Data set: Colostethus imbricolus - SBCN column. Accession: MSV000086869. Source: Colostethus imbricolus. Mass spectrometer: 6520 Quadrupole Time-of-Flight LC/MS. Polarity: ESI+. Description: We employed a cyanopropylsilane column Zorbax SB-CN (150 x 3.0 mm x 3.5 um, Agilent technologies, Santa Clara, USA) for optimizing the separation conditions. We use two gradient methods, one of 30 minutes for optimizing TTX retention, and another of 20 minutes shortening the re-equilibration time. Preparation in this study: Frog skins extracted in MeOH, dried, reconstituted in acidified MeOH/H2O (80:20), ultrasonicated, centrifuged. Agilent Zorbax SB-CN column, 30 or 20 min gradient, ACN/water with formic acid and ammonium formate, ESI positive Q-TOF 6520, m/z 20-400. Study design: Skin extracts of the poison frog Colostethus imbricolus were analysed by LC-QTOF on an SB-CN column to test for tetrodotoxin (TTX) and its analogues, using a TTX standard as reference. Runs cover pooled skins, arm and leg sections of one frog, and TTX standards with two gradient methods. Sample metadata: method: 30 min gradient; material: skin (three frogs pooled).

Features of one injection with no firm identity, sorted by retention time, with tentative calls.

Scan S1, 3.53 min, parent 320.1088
(43.0561,0.34) (45.0343,1.00)[C2H5O+] (89.0576,0.28) (107.0669,0.15) (122.0774,0.12) (130.0513,0.45)[C5H8NO3+] (153.1086,0.18) (246.1579,0.09)
-> [M+H]+ of C11H17N3O8; a weak lead is Tetrodotoxin, N=C1NC(O)C2C3OC4(O)OC(C(O)C2(N1)C4O)C3(O)CO or something close to it. A better scan would help confirm this.
Chance of each structure for C11H17N3O8 [M+H]+: 0.27 Tetrodotoxin, N=C1NC(O)C2C3OC4(O)OC(C(O)C2(N1)C4O)C3(O)CO; 0.73 not listed

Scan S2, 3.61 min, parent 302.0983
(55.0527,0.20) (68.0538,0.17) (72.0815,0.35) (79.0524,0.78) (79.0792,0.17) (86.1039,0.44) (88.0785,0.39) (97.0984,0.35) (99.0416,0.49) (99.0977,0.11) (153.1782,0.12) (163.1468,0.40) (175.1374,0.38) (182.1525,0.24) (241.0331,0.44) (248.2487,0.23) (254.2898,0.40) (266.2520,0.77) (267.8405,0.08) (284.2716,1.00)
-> Tentative composition C11H16N3O7+. Another ion of the same compound would help confirm this. Some main peaks are unassigned, so the spectrum may be mixed.

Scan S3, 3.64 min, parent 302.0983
(57.0714,0.68)[C4H9+] (60.0475,0.55) (69.0703,0.70)[C5H9+] (81.0662,0.07) (88.0748,1.00)[C4H10NO+] (88.1019,0.18) (95.0843,0.15)[C7H11+] (107.0862,0.46)[C8H11+] (125.0983,0.18) (133.0958,0.10)[C5H13N2O2+] (217.1633,0.15) (231.2141,0.39) (266.2516,0.17) (267.0948,0.05) (284.2426,0.79) (284.2982,0.27)
-> Tentative composition C11H16N3O7+. Another ion of the same compound would help confirm this.

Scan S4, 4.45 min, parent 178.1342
(41.0391,0.21)[C3H5+] (42.0350,0.57)[C2H4N+] (44.0508,0.77)[C2H6N+] (56.0491,0.34)[C3H6N+] (65.0391,0.06)[C5H5+] (68.0495,0.21)[C4H6N+] (70.0649,0.10)[C4H8N+] (71.0587,0.20) (81.0681,0.17) (82.0661,0.12)[C5H8N+] (92.0550,0.15) (108.0827,0.56) (116.0532,0.27) (118.0585,0.06) (120.0802,0.29)[C8H10N+] (121.0805,0.14) (122.0919,0.06) (133.0721,0.11) (135.0925,0.27)[C8H11N2+] (149.1124,0.06) (159.0900,0.08) (178.1320,1.00)[C10H16N3+ (precursor)]
-> Likely formula C10H15N3 ([M+H]+, ion C10H16N3+). A better scan would help confirm this.

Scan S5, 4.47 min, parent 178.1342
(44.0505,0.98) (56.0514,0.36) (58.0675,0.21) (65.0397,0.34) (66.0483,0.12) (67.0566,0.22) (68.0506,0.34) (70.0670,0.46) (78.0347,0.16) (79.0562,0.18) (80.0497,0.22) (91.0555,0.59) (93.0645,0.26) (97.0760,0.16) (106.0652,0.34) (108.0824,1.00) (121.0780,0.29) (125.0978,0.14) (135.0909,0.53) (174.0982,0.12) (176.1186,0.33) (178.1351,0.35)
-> Likely formula C10H15N3 ([M+H]+, ion C10H16N3+).

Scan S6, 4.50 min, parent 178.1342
(44.0515,1.00) (55.0549,0.12)[C4H7+] (56.0506,0.22)[C3H6N+] (58.0663,0.12)[C3H8N+] (65.0397,0.22)[C5H5+] (67.0556,0.41)[C5H7+] (70.0667,0.14)[C4H8N+] (71.0608,0.18)[C3H7N2+] (79.0558,0.26)[C6H7+] (80.0504,0.15)[C5H6N+] (91.0557,0.23)[C7H7+] (93.0610,0.18) (94.0672,0.12) (106.0667,0.15)[C7H8N+] (108.0798,0.26)[C7H10N+] (109.0777,0.22) (121.0763,0.29)[C7H9N2+] (123.0948,0.16) (135.0904,0.47)[C8H11N2+] (149.1109,0.16) (176.1171,0.14) (178.1337,0.61)[C10H16N3+ (precursor)]
-> Likely formula C10H15N3 ([M+H]+, ion C10H16N3+).

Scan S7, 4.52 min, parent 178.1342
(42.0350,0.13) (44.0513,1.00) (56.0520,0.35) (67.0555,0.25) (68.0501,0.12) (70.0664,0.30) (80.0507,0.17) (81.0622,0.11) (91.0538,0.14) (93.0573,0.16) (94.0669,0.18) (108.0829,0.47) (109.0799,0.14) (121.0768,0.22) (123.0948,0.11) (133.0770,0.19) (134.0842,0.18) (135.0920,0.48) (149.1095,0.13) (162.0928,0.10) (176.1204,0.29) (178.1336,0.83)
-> Likely formula C10H15N3 ([M+H]+, ion C10H16N3+).

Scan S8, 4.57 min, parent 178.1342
(42.0351,0.17)[C2H4N+] (44.0511,1.00) (56.0511,0.27) (58.0662,0.11)[C3H8N+] (65.0407,0.11) (67.0553,0.37)[C5H7+] (68.0506,0.17)[C4H6N+] (70.0662,0.21)[C4H8N+] (71.0635,0.12) (80.0510,0.27)[C5H6N+] (82.0652,0.11)[C5H8N+] (93.0585,0.13) (94.0658,0.11)[C6H8N+] (108.0816,0.46)[C7H10N+] (109.0773,0.17)[C6H9N2+] (121.0783,0.22) (123.0919,0.12)[C7H11N2+] (133.0779,0.18) (135.0919,0.54)[C8H11N2+] (137.1093,0.20) (176.1189,0.23) (178.1353,0.71)[C10H16N3+ (precursor)]
-> Likely formula C10H15N3 ([M+H]+, ion C10H16N3+).

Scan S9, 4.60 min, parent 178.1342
(41.0403,0.14) (44.0511,1.00) (56.0507,0.27)[C3H6N+] (65.0399,0.14)[C5H5+] (67.0557,0.33)[C5H7+] (70.0660,0.20)[C4H8N+] (79.0550,0.14)[C6H7+] (80.0509,0.27)[C5H6N+] (91.0557,0.14)[C7H7+] (93.0582,0.15) (94.0669,0.18) (108.0822,0.50)[C7H10N+] (109.0763,0.14)[C6H9N2+] (121.0767,0.26)[C7H9N2+] (123.0928,0.14)[C7H11N2+] (133.0766,0.18)[C8H9N2+] (134.0876,0.11) (135.0927,0.48)[C8H11N2+] (137.1083,0.17)[C8H13N2+] (161.1068,0.12)[C10H13N2+] (176.1196,0.18) (178.1352,0.84)[C10H16N3+ (precursor)]
-> Likely formula C10H15N3 ([M+H]+, ion C10H16N3+).

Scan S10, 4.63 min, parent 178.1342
(42.0355,0.11) (44.0514,1.00) (56.0511,0.25) (67.0548,0.31)[C5H7+] (68.0516,0.13) (70.0665,0.23)[C4H8N+] (80.0503,0.24)[C5H6N+] (91.0554,0.12)[C7H7+] (93.0596,0.13) (94.0664,0.12)[C6H8N+] (97.0774,0.11)[C5H9N2+] (106.0663,0.12)[C7H8N+] (108.0812,0.45)[C7H10N+] (109.0769,0.14)[C6H9N2+] (121.0777,0.20) (123.0928,0.11)[C7H11N2+] (133.0774,0.16)[C8H9N2+] (135.0921,0.40)[C8H11N2+] (137.1075,0.12)[C8H13N2+] (149.1079,0.13)[C9H13N2+] (176.1191,0.17) (178.1352,0.77)[C10H16N3+ (precursor)]
-> Likely formula C10H15N3 ([M+H]+, ion C10H16N3+).

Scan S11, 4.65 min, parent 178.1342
(42.0354,0.18)[C2H4N+] (44.0513,1.00) (56.0511,0.33) (67.0550,0.40)[C5H7+] (68.0503,0.12)[C4H6N+] (70.0670,0.28) (71.0625,0.14) (79.0549,0.14)[C6H7+] (80.0506,0.26)[C5H6N+] (91.0545,0.18)[C7H7+] (93.0599,0.14) (94.0654,0.14)[C6H8N+] (108.0812,0.68)[C7H10N+] (109.0773,0.18)[C6H9N2+] (121.0775,0.25)[C7H9N2+] (123.0934,0.15) (133.0770,0.18)[C8H9N2+] (135.0923,0.59)[C8H11N2+] (137.1063,0.15)[C8H13N2+] (149.1084,0.19)[C9H13N2+] (176.1183,0.23) (178.1343,0.96)[C10H16N3+ (precursor)]
-> Likely formula C10H15N3 ([M+H]+, ion C10H16N3+).

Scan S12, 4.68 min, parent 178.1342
(42.0361,0.13) (44.0512,1.00) (56.0512,0.30) (65.0405,0.12) (67.0547,0.33)[C5H7+] (68.0506,0.14)[C4H6N+] (70.0663,0.29)[C4H8N+] (80.0506,0.26)[C5H6N+] (81.0703,0.17)[C6H9+] (91.0551,0.14)[C7H7+] (93.0592,0.14) (108.0816,0.60)[C7H10N+] (109.0764,0.17)[C6H9N2+] (121.0777,0.28) (123.0925,0.16)[C7H11N2+] (133.0763,0.18)[C8H9N2+] (134.0895,0.15) (135.0918,0.51)[C8H11N2+] (137.1083,0.19)[C8H13N2+] (149.1087,0.12)[C9H13N2+] (176.1194,0.21) (178.1342,0.82)[C10H16N3+ (precursor)]
-> Likely formula C10H15N3 ([M+H]+, ion C10H16N3+).

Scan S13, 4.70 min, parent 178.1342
(42.0351,0.20)[C2H4N+] (44.0513,1.00) (56.0515,0.32) (58.0665,0.13)[C3H8N+] (65.0385,0.16)[C5H5+] (67.0551,0.37)[C5H7+] (68.0510,0.18)[C4H6N+] (70.0660,0.34)[C4H8N+] (79.0564,0.12) (80.0509,0.31)[C5H6N+] (91.0550,0.18)[C7H7+] (94.0654,0.12)[C6H8N+] (108.0817,0.57)[C7H10N+] (109.0772,0.16)[C6H9N2+] (121.0773,0.27)[C7H9N2+] (123.0924,0.17)[C7H11N2+] (133.0783,0.27) (135.0929,0.54)[C8H11N2+] (137.1073,0.22)[C8H13N2+] (149.1068,0.12)[C9H13N2+] (176.1196,0.24) (178.1345,0.89)[C10H16N3+ (precursor)]
-> Likely formula C10H15N3 ([M+H]+, ion C10H16N3+).

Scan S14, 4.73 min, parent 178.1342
(42.0360,0.13) (44.0515,1.00) (56.0508,0.31)[C3H6N+] (65.0394,0.14)[C5H5+] (67.0555,0.33)[C5H7+] (68.0504,0.13)[C4H6N+] (69.0469,0.13) (70.0667,0.28)[C4H8N+] (79.0561,0.14) (80.0508,0.26)[C5H6N+] (91.0566,0.12) (93.0582,0.13) (94.0664,0.14)[C6H8N+] (97.0777,0.11) (108.0819,0.57)[C7H10N+] (109.0773,0.15)[C6H9N2+] (121.0774,0.28)[C7H9N2+] (133.0778,0.19) (135.0927,0.51)[C8H11N2+] (137.1094,0.15) (176.1192,0.16) (178.1351,0.83)[C10H16N3+ (precursor)]
-> Likely formula C10H15N3 ([M+H]+, ion C10H16N3+).

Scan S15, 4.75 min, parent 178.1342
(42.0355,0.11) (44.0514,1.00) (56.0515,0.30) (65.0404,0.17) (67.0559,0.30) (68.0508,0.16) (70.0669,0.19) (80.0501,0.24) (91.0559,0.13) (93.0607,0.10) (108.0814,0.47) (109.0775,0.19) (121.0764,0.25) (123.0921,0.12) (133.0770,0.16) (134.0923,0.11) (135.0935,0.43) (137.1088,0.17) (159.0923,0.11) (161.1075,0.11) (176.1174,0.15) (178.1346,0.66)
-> Likely formula C10H15N3 ([M+H]+, ion C10H16N3+). Some main peaks are unassigned, so the spectrum may be mixed.

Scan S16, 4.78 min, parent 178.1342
(44.0513,1.00) (56.0515,0.27) (65.0396,0.14)[C5H5+] (67.0555,0.39)[C5H7+] (68.0502,0.13)[C4H6N+] (69.0468,0.21) (70.0662,0.28)[C4H8N+] (79.0555,0.19)[C6H7+] (80.0508,0.31)[C5H6N+] (81.0688,0.13)[C6H9+] (91.0546,0.18)[C7H7+] (94.0669,0.16) (108.0814,0.59)[C7H10N+] (109.0760,0.13)[C6H9N2+] (121.0766,0.24)[C7H9N2+] (133.0756,0.13)[C8H9N2+] (134.0912,0.13) (135.0922,0.51)[C8H11N2+] (137.1086,0.17)[C8H13N2+] (149.1089,0.15)[C9H13N2+] (176.1189,0.20) (178.1347,0.74)[C10H16N3+ (precursor)]
-> Likely formula C10H15N3 ([M+H]+, ion C10H16N3+).

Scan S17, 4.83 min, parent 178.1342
(42.0357,0.12) (44.0515,1.00) (56.0513,0.33) (65.0392,0.13)[C5H5+] (67.0546,0.39)[C5H7+] (69.0469,0.11) (70.0665,0.31)[C4H8N+] (80.0498,0.15)[C5H6N+] (81.0692,0.15)[C6H9+] (82.0652,0.14)[C5H8N+] (93.0563,0.15) (94.0675,0.15) (106.0667,0.11) (108.0813,0.35)[C7H10N+] (109.0762,0.21)[C6H9N2+] (121.0761,0.29)[C7H9N2+] (133.0755,0.21)[C8H9N2+] (134.0877,0.23) (135.0926,0.44)[C8H11N2+] (137.1106,0.12) (176.1178,0.21) (178.1352,0.74)[C10H16N3+ (precursor)]
-> Likely formula C10H15N3 ([M+H]+, ion C10H16N3+).

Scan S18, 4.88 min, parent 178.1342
(41.0406,0.25) (42.0361,0.35) (44.0516,1.00) (56.0522,0.28) (65.0393,0.30)[C5H5+] (67.0557,0.29)[C5H7+] (69.0502,0.15) (70.0664,0.35)[C4H8N+] (79.0541,0.15)[C6H7+] (80.0494,0.23)[C5H6N+] (81.0447,0.13)[C4H5N2+] (94.0666,0.20)[C6H8N+] (106.0656,0.19)[C7H8N+] (108.0819,0.61)[C7H10N+] (121.0781,0.18) (133.0734,0.17) (134.0950,0.20)[C9H12N+] (135.0930,0.65)[C8H11N2+] (137.1036,0.17) (161.1064,0.16)[C10H13N2+] (176.1224,0.25) (178.1335,0.92)[C10H16N3+ (precursor)]
-> Likely formula C10H15N3 ([M+H]+, ion C10H16N3+).

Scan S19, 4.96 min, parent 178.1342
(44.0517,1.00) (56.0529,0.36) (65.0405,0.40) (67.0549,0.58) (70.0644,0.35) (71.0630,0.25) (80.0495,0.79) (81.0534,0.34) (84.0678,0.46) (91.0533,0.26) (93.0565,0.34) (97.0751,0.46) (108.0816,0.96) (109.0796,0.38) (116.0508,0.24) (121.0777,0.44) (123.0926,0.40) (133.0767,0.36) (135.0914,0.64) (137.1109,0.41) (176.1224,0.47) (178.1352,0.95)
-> Composition C10H16N3+; not identified further.

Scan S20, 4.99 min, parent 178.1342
(42.0345,0.20)[C2H4N+] (44.0503,0.95)[C2H6N+] (56.0510,0.14)[C3H6N+] (57.0547,0.17) (67.0545,0.50)[C5H7+] (70.0664,0.52)[C4H8N+] (71.0612,0.12)[C3H7N2+] (79.0549,0.18)[C6H7+] (84.0801,0.16)[C5H10N+] (91.0550,0.13)[C7H7+] (94.0635,0.24) (97.0779,0.15) (108.0808,0.27)[C7H10N+] (121.0740,0.22) (122.0820,0.14) (133.0795,0.36) (134.0921,0.12) (135.0908,0.31)[C8H11N2+] (137.1074,0.21)[C8H13N2+] (147.0901,0.14)[C9H11N2+] (176.1166,0.22) (178.1348,1.00)[C10H16N3+ (precursor)]
-> Likely formula C10H15N3 ([M+H]+, ion C10H16N3+). A better scan would help confirm this.

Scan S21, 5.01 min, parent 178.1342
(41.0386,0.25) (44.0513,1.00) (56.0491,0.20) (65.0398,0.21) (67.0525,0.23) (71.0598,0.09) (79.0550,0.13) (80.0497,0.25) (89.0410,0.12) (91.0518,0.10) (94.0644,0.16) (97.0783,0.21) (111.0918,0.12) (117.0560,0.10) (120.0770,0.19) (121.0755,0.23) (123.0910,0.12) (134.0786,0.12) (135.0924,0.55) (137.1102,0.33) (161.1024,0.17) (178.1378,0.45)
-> Composition C10H16N3+; not identified further.

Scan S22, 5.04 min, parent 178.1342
(41.0416,0.13) (42.0349,0.17)[C2H4N+] (44.0507,1.00)[C2H6N+] (54.0394,0.13) (67.0569,0.17) (68.0484,0.12)[C4H6N+] (70.0650,0.28)[C4H8N+] (80.0508,0.23)[C5H6N+] (81.0693,0.14)[C6H9+] (82.0589,0.12) (93.0578,0.18) (94.0680,0.15) (108.0844,0.14) (118.0639,0.11)[C8H8N+] (121.0768,0.60)[C7H9N2+] (123.0888,0.24) (130.0636,0.12) (131.0719,0.15) (133.0729,0.33) (134.0861,0.13) (135.0933,0.27) (178.1346,0.72)[C10H16N3+ (precursor)]
-> Likely formula C10H15N3 ([M+H]+, ion C10H16N3+).
